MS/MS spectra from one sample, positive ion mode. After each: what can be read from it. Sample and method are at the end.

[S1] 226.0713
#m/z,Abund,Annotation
95.0496,11,C6H7O+
110.0603,12,C6H8NO+
122.0602,8,C7H8NO+
123.0442,10,C7H7O2+
138.0550,9,C7H8NO2+ (loss of C3H4O3)
151.0264,4,
165.0421,2,
166.0499,100,C8H8NO3+ (loss of C2H4O2)
167.0533,11,
208.0603,2,
Identity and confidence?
[M+H]+ of C10H11NO5; best candidate, uncertain: HDMBOA, COc1ccc2c(c1)OC(O)C(=O)N2OC. tR 2.7 min.
Chance of each structure for C10H11NO5 [M+H]+: HDMBOA, COc1ccc2c(c1)OC(O)C(=O)N2OC 0.66 | 4-hydroxy-2,7-dimethoxy-1,4-benzoxazin-3-one, COc1ccc2c(c1)OC(OC)C(=O)N2O 0.04 | COC(=O)C(=O)Nc1cc(OC)ccc1O (in silico) 0.03 | something else 0.27

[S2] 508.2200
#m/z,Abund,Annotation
121.0650,8,C8H9O+
131.0492,7,C9H7O+
148.0519,11,C9H8O2+•
149.0598,21,C9H9O2+
151.0390,15,C8H7O3+
152.0706,10,C8H10NO2+
162.0311,8,
163.0753,7,C10H11O2+
177.0546,22,C10H9O3+
181.0858,9,C10H13O3+
191.0703,23,C11H11O3+
192.0780,4,
209.0808,28,C11H13O4+
210.0866,6,
223.0601,10,C11H11O5+
237.0756,100,C12H13O5+
238.0789,16,
302.1018,7,C16H16NO5+
Identity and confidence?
Likely formula C25H30O10 ([M+NH4]+, ion C25H34NO10+). tR 2.9 min.

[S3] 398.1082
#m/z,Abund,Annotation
89.0610,2,
97.0301,7,
113.0246,3,
120.0453,3,
141.0194,2,
143.0357,4,
145.0306,12,
149.0486,4,
165.0437,2,
177.0574,100,C13H7N+•
178.0587,12,
195.0684,52,C13H9NO+•
196.0718,8,
208.0638,7,
219.1413,2,
235.0976,4,C13H15O4+
237.1101,11,
Best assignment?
Best ion formula, uncertain: C17H20NO10+. Another ion of the same compound would help confirm this. tR 2.7 min.

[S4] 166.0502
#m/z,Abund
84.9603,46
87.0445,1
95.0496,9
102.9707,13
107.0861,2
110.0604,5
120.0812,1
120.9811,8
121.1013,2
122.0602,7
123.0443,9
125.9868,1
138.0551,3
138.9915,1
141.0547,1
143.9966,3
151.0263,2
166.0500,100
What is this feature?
Best ion formula, uncertain: C8H8NO3+. Possibly formed in the source. tR 2.9 min.

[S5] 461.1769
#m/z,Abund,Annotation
81.0346,8,C5H5O+
85.0294,13,C4H5O2+
107.0872,7,
121.1027,7,
127.0404,8,C6H7O3+
147.0462,9,
166.0498,100,C8H8NO3+
167.0554,8,
194.0476,18,
195.0530,7,
208.0630,8,
219.1415,18,
235.1331,43,C14H19O3+
237.1495,13,C14H21O3+
247.1342,10,C15H19O3+
265.1478,28,C18H19NO+•
265.1827,7,
283.1565,13,C15H23O5+
Identity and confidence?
Likely formula C19H25NO11 ([M+NH4]+, ion C19H29N2O11+). This scan alone may not settle the call. tR 2.9 min.

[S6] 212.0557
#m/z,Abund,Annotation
91.0556,8,C7H7+
93.0704,6,C7H9+
95.0506,20,
110.0604,31,C6H8NO+
112.1126,7,
122.0602,9,C7H8NO+ (loss of C2H2O4)
123.0443,12,C7H7O2+ (loss of C2H3NO3)
130.0863,18,
130.1245,6,
138.0550,15,C7H8NO2+ (loss of C2H2O3)
149.0615,9,
151.0285,7,
166.0498,100,C8H8NO3+ (loss of CH2O2)
167.0563,9,
167.0725,25,
181.0859,8,
194.0447,67,C9H8NO4+ (loss of H2O)
195.0486,9,
Which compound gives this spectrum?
[M+H]+ of C9H9NO5, probably DIMBOA, COc1ccc2c(c1)OC(O)C(=O)N2O. tR 2.6 min.
Chance of each structure for C9H9NO5 [M+H]+: DIMBOA, COc1ccc2c(c1)OC(O)C(=O)N2O 0.76 | something else 0.24

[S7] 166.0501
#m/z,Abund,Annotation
79.0548,1,C6H7+ (loss of C2HNO3)
84.9602,12,
95.0496,11,C6H7O+ (loss of C2HNO2)
96.0539,1,
102.9706,3,
107.0859,1,
110.0604,5,C6H8NO+ (loss of C2O2)
120.9810,2,
121.1013,1,
122.0602,10,C7H8NO+ (loss of CO2)
123.0442,12,C7H7O2+ (loss of HNCO)
123.0650,1,
124.0491,1,
138.0550,3,C7H8NO2+ (loss of CO)
141.0546,2,
143.9970,1,
151.0263,2,C7H5NO3+•
166.0499,100,precursor
Which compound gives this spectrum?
Ion formula C8H8NO3+; adduct and structure open. Possibly formed in the source. tR 2.7 min.

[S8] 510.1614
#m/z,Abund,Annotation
85.0290,5,C4H5O2+
127.0406,2,
137.0601,4,C8H9O2+
157.0672,3,
189.0910,12,C12H13O2+
190.0973,2,
207.1019,5,C12H15O3+
242.0811,4,C14H12NO3+
270.0797,3,
287.0834,3,
302.0542,3,
302.1021,100,C16H16NO5+
303.1053,21,
304.1097,2,
330.0969,41,C17H16NO6+
331.1005,9,
348.1071,9,
Identity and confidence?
Best ion formula, uncertain: C23H28NO12+. tR 2.7 min.

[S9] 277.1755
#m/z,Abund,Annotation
81.0713,6,
84.9612,7,
86.0980,5,
87.0446,60,C4H7O2+
88.0488,4,
123.1172,8,C9H15+
149.0255,5,
157.1024,3,
158.0814,8,C7H12NO3+
159.1183,3,
172.0968,100,C8H14NO3+
173.1018,13,
187.1149,5,
202.1103,4,
231.1052,4,
233.1214,5,
251.1104,4,
261.1150,4,
What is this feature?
Best ion formula, uncertain: C12H25N2O5+. tR 2.7 min.

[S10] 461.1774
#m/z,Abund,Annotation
109.0301,5,
124.0408,5,
127.0390,7,C6H7O3+
165.0443,5,
166.0499,100,C8H8NO3+
167.0536,11,
178.0523,6,
181.0368,8,
194.0451,17,C9H8NO4+
195.0522,14,C9H9NO4+•
196.0603,61,C9H10NO4+
208.0631,6,
219.1416,6,
224.0554,15,C10H10NO5+
238.0707,10,C11H12NO5+
247.1364,5,
265.1433,8,C15H21O4+
268.0852,5,
Annotation?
Likely formula C19H25NO11 ([M+NH4]+, ion C19H29N2O11+). This scan alone may not settle the call. tR 2.7 min.

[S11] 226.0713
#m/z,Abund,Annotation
95.0496,11,C6H7O+
110.0603,12,C6H8NO+
122.0602,9,C7H8NO+
123.0442,10,C7H7O2+
138.0550,9,C7H8NO2+ (loss of C3H4O3)
151.0264,5,
165.0421,2,
166.0499,100,C8H8NO3+ (loss of C2H4O2)
167.0534,11,
208.0638,2,
Annotation?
[M+H]+ of C10H11NO5; best candidate, uncertain: HDMBOA, COc1ccc2c(c1)OC(O)C(=O)N2OC. tR 2.6 min.
Chance of each structure for C10H11NO5 [M+H]+: HDMBOA, COc1ccc2c(c1)OC(O)C(=O)N2OC 0.66 | 4-hydroxy-2,7-dimethoxy-1,4-benzoxazin-3-one, COc1ccc2c(c1)OC(OC)C(=O)N2O 0.04 | COC(=O)C(=O)Nc1cc(OC)ccc1O (in silico) 0.03 | something else 0.27

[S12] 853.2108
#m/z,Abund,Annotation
95.0118,3,
111.0060,3,
141.0522,9,
155.0339,4,C7H7O4+
156.0412,4,
169.0471,84,
170.0510,7,
185.0423,11,C6H10NaO5+
197.0426,6,C7H10NaO5+
213.0371,19,
214.0474,4,C10H9NNaO3+
216.0297,3,
259.0422,18,
407.0821,100,
408.0859,25,
409.0944,2,
438.0995,6,
Best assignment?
Likely formula C17H21NO11 ([2M+Na]+, ion C34H42N2NaO22+). Another ion of the same compound would help confirm this. tR 2.7 min.

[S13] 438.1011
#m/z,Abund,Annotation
95.0108,4,
111.0069,3,
125.0211,5,C4H6NaO3+
141.0522,12,C5H10NaO3+
153.0159,5,C5H6NaO4+
155.0314,7,C5H8NaO4+
156.0393,5,
169.0472,100,C6H10NaO4+
170.0529,8,
185.0421,15,C6H10NaO5+
197.0420,6,C7H10NaO5+
213.0371,14,C7H10NaO6+
214.0445,5,
216.0269,7,C9H7NNaO4+
259.0423,6,C8H12NaO8+
277.1411,8,
407.0822,57,C16H18NNaO10+•
408.0859,17,
Identity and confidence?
Likely formula C17H21NO11 ([M+Na]+, ion C17H21NNaO11+). Another ion of the same compound would help confirm this. tR 2.9 min.

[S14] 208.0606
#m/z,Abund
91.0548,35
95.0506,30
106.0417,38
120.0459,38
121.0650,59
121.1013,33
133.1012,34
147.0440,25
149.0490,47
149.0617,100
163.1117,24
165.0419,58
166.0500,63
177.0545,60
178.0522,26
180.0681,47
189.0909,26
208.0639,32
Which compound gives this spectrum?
Best ion formula, uncertain: C10H10NO4+. Another ion of the same compound would help confirm this. Some main peaks are unassigned, so the spectrum may be mixed. tR 2.7 min.

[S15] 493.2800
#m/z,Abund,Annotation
93.0339,9,C6H5O+
98.0969,7,C6H12N+
100.0762,5,C5H10NO+
119.0493,7,C8H7O+
121.0651,10,C8H9O+
125.0600,7,C7H9O2+
149.0596,34,C9H9O2+
153.0910,14,C9H13O2+
155.1178,14,C8H15N2O+
177.0546,29,C10H9O3+
181.0858,28,C10H13O3+
209.0807,100,C11H13O4+
210.0841,9,
229.2019,7,C11H25N4O+
251.0700,11,
265.0854,22,
464.2538,6,C27H34N3O4+ (loss of CH3N)
493.2808,62,precursor
Annotation?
Likely formula C28H36N4O4 ([M+H]+, ion C28H37N4O4+). This scan alone may not settle the call. tR 2.7 min.
Chance of each structure for C28H36N4O4 [M+H]+: O=C1C2c3cc(ccc3OC2c2ccc(O)cc2)C2CC(O)=NCCCN1CCCCNCCCN2 0.28 | O=C1CC2NCCCNCCCCN(CCCN1)C(=O)C=Cc1ccc(O)c(c1)Oc1ccc2cc1 0.10 | O=C1CC2NCCCNCCCCN(CCCN1)C(=O)C1c3c(cccc32)OC1c1ccc(O)cc1 0.09 | O=C1CC2NCCCCNCCCN(CCCN1)C(=O)C1c3cc2ccc3OC1c1ccc(O)cc1 0.05 | something else 0.48

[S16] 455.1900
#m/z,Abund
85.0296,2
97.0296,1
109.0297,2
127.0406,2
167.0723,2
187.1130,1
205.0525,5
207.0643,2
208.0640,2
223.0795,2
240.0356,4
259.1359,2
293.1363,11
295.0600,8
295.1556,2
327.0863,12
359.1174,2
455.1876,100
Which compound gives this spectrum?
Best ion formula, uncertain: C20H32NaO10+. Another ion of the same compound would help confirm this. tR 2.6 min.

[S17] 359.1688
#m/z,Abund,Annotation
81.0712,2,
178.0528,3,
202.1101,2,
215.1252,14,C9H20NaO4+
256.2313,4,
287.1010,2,
287.1463,80,C12H24NaO6+ (loss of C3H4O2)
288.1496,12,
359.1676,100,precursor
What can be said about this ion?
Likely formula C15H28O8 ([M+Na]+, ion C15H28NaO8+). Another ion of the same compound would help confirm this. tR 2.9 min.

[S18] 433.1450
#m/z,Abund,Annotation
95.0496,4,C6H7O+
109.0288,4,
109.0651,3,
120.0446,3,
122.0602,3,
123.0443,4,
125.0599,3,
127.0391,4,C6H7O3+
138.0548,3,
149.0471,6,
155.0703,6,C8H11O3+
165.0421,6,
166.0499,100,C8H8NO3+
167.0533,11,
194.0448,20,C9H8NO4+
195.0510,5,
208.0604,16,C10H10NO4+
226.0708,6,C10H12NO5+
Best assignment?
Best ion formula, uncertain: C17H25N2O11+. tR 2.8 min.

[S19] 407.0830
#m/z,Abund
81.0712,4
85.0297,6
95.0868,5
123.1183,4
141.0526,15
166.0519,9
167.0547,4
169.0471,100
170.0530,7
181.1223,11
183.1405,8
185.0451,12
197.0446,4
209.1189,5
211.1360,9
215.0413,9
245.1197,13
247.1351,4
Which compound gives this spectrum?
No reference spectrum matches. Formula: undetermined. Small ions: 95.0868 C7H11+, 85.0297 C4H5O2+. tR 2.9 min.

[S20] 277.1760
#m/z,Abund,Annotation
87.0446,54,C4H7O2+
88.0483,2,
114.0921,2,
123.1187,4,
135.0823,3,
149.0255,4,
158.0835,5,
172.0968,100,C8H14NO3+
173.1004,13,
187.1142,3,
231.1053,4,
233.1203,3,
261.1172,3,
What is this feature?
Best ion formula, uncertain: C12H25N2O5+. This scan alone may not settle the call. tR 2.9 min.

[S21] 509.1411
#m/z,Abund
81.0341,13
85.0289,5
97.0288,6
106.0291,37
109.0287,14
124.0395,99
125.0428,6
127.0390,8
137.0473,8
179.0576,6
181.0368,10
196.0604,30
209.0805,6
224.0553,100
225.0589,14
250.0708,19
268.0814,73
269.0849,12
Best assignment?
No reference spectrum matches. Candidate ion formulas, none certain: C22H25N2O12+ (95% of fragment height). Small ions: 85.0289 C4H5O2+, 81.0341 C5H5O+. tR 2.6 min.

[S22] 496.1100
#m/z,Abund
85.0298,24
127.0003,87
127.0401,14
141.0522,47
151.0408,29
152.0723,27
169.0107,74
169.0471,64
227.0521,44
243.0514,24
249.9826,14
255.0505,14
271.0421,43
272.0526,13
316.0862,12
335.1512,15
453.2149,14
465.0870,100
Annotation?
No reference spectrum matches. Formula: undetermined. Small ions: 127.0401 C6H7O3+. tR 2.6 min.

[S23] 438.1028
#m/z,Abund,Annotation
85.0298,8,
96.0186,15,
109.0283,9,C6H5O2+
127.0402,9,C6H7O3+
141.0538,16,
151.0392,9,C8H7O3+
155.0703,26,C8H11O3+
169.0472,100,C6H10NaO4+
170.0531,7,
173.0833,9,
197.0445,8,C9H9O5+
213.0370,14,C7H10NaO6+
275.1303,8,
277.1046,11,C13H18NaO5+
277.1458,11,
407.0822,33,C16H18NNaO10+•
408.0922,10,C16H19NNaO10+ (loss of CH2O)
409.1047,8,
Annotation?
Likely formula C17H21NO11 ([M+Na]+, ion C17H21NNaO11+). Another ion of the same compound would help confirm this. tR 2.6 min.

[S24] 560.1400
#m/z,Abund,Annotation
85.0298,7,C4H5O2+
97.0298,6,C5H5O2+
109.0300,7,
117.0924,6,C6H13O2+
127.0396,15,C6H7O3+
131.0719,9,
137.0612,7,C8H9O2+
145.0507,5,C6H9O4+
149.0484,5,
166.0498,64,C8H8NO3+
176.0732,7,
194.0451,15,C9H8NO4+
208.0642,6,
230.0456,6,C12H8NO4+
232.0705,26,C11H13NaO4+•
248.0526,18,C10H11NNaO5+
335.0735,13,C14H16NaO8+
560.1370,100,precursor
What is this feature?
Best ion formula, uncertain: C24H27NNaO13+. This scan alone may not settle the call. tR 2.8 min.

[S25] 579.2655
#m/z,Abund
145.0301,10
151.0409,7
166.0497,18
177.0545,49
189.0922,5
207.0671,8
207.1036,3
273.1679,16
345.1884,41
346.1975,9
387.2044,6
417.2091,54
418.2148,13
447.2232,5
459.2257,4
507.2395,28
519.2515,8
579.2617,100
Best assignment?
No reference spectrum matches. Formula: undetermined. tR 2.9 min.

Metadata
Source: Zea mays
Instrument: Q-Exactive
Health: infected
Method: Q-Exactive LC-MS/MS
Data set: 3D-Maize I
Keywords: Maize, Metabolomics, LC-MS/MS
